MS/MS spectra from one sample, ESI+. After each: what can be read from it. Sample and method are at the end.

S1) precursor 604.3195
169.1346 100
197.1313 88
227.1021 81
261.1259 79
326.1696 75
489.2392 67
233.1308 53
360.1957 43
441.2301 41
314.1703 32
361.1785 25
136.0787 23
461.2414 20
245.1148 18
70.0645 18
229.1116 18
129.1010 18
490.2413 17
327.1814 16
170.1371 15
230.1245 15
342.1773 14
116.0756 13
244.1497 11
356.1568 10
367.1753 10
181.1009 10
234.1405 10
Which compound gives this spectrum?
[M+H]+ of C29H42N6O8; a weak lead is CC(C)C(N)C(=O)N1CCCC1C(=O)NC(Cc1ccc(O)cc1)C(=O)N1CCCC1C(=O)NC(CCC(N)=O)C(=O)O or something close to it. The selected precursor is its M+1 isotope peak. Estimated probability 0.61. RT 139 s.

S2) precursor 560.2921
245.1158 100
169.0992 26 C13H13+
141.1026 12 C7H13N2O+
246.1189 10
120.0826 7 C8H10N+
316.1674 7
392.1774 6 C14H26N5O8+ (C10H16O2 lost)
217.1343 6 C13H17N2O+
170.0990 5
298.1521 3
Best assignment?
Ion C24H42N5O10+, likely [M+H]+ of C24H41N5O10; structure open. This scan alone may not settle the call. Estimated probability 0.77. RT 141 s.
Possible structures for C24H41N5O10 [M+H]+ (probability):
  CCC(C)C(NC(=O)C(CCC(=O)O)NC(=O)C(N)C(C)O)C(=O)N1CCCC1C(=O)NC(C(=O)O)C(C)O (in silico): 9%
  CC(C)CC(NC(=O)C(CCC(=O)O)NC(=O)C(N)C(C)O)C(=O)N1CCCC1C(=O)NC(C(=O)O)C(C)O (in silico): 5%
  not listed: 86%

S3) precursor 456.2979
226.1225 100 C15H16NO+
242.1492 89 C11H20N3O3+
263.1391 84 C14H19N2O3+ (C6H19N5O2 lost)
197.1293 57 C10H17N2O2+
357.2177 57
169.1377 54
360.1889 48
115.0881 47 C5H11N2O+
70.0643 41 C4H8N+
260.1670 31 C16H22NO2+ (C4H16N6O3 lost)
340.1976 28 C15H26N5O4+ (C5H12N2O lost)
244.1291 25
198.1178 23
369.7194 23
245.1301 19
381.1307 18
116.0917 17
227.1130 17 C9H15N4O3+
215.1430 15 C15H19O+
312.1776 15
193.1134 14
132.1018 13 C6H14NO2+
183.1478 13
229.1478 13
243.1433 13
301.9955 12
115.0365 12
126.0586 12
Which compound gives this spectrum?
Tentative composition C20H38N7O5+. The call may need more than this one scan. Estimated probability 0.57. RT 144 s.

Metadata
Species: Pseudomonas aeruginosa
Instrument: microTOF LC
Preparation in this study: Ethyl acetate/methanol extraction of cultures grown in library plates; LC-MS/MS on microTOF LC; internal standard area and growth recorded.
Extract: ethyl acetate/methanol
Strain: PA14
Genotype: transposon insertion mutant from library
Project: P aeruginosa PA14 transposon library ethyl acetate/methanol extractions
Keywords: proteomics
